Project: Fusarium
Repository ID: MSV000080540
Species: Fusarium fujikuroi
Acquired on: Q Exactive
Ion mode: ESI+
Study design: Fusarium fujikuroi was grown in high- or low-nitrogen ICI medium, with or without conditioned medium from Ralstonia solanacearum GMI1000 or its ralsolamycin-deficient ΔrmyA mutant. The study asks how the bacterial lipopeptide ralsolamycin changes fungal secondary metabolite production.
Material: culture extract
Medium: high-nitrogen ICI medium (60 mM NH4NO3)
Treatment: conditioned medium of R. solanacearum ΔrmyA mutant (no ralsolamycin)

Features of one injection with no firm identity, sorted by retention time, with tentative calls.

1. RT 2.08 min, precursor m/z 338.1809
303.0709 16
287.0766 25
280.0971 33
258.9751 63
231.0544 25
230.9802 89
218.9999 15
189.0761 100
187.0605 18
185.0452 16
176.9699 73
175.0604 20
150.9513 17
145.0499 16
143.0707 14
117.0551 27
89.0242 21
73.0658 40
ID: Fragments with one fitting formula: 117.0551 C5H9O3+, 89.0242 C3H5O3+, 73.0658 C4H9O+.

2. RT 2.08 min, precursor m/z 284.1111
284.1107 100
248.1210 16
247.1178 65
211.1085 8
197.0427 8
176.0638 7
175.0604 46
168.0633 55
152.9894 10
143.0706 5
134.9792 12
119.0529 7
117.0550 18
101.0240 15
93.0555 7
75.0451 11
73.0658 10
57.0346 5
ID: Tentative composition C11H19NNaO6+. This ion alone may not settle the call. Estimated probability 0.57.
Peak formulas, by exact mass: 57.0346 C3H5O+; 73.0658 C4H9O+; 75.0451 C3H7O2+; 93.0555 C3H9O3+; 101.0240 C4H5O3+; 117.0550 C5H9O3+; 168.0633 C6H11NNaO3+; 175.0604 C7H11O5+; 197.0427 C7H10NaO5+ (loss of C4H9NO); 247.1178 C11H19O6+ (loss of NNa); 284.1107 precursor

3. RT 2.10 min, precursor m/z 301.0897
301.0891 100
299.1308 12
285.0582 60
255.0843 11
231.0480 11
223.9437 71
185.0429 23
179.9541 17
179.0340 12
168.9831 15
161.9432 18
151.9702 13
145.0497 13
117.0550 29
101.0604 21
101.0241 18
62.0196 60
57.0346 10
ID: Mass differences fit CH2O2 to 255.0843. Fragments with one fitting formula: 117.0550 C5H9O3+, 101.0241 C4H5O3+, 57.0346 C3H5O+.
